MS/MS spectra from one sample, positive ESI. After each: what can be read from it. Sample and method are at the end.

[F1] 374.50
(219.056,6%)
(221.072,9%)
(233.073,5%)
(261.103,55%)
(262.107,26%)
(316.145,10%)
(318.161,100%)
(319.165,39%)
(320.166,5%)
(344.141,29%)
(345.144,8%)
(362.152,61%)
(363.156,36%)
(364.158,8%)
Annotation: Reads as siloxane background ion. A better scan would help confirm this. Estimated probability 0.93. RT = 459 s

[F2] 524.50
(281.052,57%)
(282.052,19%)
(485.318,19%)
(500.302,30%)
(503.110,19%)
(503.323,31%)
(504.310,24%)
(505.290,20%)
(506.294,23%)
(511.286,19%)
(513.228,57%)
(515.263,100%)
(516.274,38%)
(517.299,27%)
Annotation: Reads as siloxane background ion. A better scan would help confirm this. Estimated probability 0.93. RT = 459 s

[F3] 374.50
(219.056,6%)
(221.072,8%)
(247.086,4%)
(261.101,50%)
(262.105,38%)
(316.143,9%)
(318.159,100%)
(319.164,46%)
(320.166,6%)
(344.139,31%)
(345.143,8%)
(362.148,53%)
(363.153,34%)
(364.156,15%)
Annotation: Reads as siloxane background ion. A better scan would help confirm this. Estimated probability 0.93. RT = 460 s

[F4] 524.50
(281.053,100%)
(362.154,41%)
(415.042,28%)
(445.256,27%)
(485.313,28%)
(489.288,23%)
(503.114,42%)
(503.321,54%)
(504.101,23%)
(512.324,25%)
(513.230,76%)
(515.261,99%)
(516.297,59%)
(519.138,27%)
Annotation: Reads as siloxane background ion. A better scan would help confirm this. Estimated probability 0.93. RT = 460 s

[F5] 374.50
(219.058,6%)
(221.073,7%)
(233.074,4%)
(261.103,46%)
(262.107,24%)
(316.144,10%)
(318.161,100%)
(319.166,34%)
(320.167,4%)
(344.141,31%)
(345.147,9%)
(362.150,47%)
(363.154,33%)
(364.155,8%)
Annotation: Reads as siloxane background ion. A better scan would help confirm this. Estimated probability 0.93. RT = 461 s

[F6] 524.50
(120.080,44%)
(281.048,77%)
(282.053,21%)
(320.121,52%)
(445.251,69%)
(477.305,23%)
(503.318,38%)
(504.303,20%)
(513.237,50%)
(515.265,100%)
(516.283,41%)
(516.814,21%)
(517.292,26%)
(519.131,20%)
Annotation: Reads as siloxane background ion. A better scan would help confirm this. Estimated probability 0.93. RT = 461 s

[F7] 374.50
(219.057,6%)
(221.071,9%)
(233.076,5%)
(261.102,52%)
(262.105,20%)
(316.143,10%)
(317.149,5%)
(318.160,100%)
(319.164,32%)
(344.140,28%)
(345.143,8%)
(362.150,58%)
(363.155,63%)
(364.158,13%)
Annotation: Reads as siloxane background ion. A better scan would help confirm this. Estimated probability 0.93. RT = 461 s

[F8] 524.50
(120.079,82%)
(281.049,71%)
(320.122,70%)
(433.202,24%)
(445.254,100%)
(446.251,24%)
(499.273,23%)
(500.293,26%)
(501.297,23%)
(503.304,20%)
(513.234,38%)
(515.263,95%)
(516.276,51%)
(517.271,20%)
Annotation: Reads as siloxane background ion. A better scan would help confirm this. Estimated probability 0.93. RT = 461 s

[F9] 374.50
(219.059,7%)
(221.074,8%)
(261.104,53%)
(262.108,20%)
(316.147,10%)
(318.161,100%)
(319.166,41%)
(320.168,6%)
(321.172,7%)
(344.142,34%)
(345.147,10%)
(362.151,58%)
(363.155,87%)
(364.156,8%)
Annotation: Reads as siloxane background ion. A better scan would help confirm this. Estimated probability 0.93. RT = 462 s

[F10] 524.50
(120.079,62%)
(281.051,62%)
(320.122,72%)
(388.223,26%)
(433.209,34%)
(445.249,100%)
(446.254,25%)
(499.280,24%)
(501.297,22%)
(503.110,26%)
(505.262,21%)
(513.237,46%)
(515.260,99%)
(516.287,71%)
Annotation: Reads as siloxane background ion. A better scan would help confirm this. Estimated probability 0.93. RT = 462 s

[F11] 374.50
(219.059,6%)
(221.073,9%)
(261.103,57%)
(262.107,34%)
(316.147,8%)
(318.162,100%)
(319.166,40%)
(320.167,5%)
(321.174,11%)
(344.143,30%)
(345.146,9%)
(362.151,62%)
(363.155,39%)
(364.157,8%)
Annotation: Reads as siloxane background ion. A better scan would help confirm this. Estimated probability 0.93. RT = 463 s

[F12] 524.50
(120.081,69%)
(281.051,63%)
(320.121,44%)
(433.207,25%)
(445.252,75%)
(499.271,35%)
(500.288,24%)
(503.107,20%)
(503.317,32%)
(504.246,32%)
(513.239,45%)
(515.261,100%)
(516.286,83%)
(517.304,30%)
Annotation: Reads as siloxane background ion. A better scan would help confirm this. Estimated probability 0.93. RT = 463 s

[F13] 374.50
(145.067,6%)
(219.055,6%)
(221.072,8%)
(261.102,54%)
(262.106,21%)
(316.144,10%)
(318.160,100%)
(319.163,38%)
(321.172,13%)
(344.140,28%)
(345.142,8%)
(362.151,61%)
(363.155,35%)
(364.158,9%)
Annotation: Reads as siloxane background ion. A better scan would help confirm this. Estimated probability 0.93. RT = 463 s

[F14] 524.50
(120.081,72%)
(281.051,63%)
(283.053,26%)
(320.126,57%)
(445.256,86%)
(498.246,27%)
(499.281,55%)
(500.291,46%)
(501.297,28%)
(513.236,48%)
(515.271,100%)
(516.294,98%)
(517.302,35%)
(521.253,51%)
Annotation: Reads as siloxane background ion. A better scan would help confirm this. Estimated probability 0.93. RT = 463 s

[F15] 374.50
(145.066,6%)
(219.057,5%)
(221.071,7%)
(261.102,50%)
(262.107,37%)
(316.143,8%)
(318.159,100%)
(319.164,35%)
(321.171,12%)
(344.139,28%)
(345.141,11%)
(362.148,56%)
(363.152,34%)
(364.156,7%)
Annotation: Reads as siloxane background ion. A better scan would help confirm this. Estimated probability 0.93. RT = 464 s

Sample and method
Source: Homo sapiens
Acquired on: TripleTOF 5600+
Study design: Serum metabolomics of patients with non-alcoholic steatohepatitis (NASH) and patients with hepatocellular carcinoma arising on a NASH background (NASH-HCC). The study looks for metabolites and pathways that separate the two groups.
Clinical group: NASH without carcinoma
Method: SWATH positive mode
Material: serum
Dataset: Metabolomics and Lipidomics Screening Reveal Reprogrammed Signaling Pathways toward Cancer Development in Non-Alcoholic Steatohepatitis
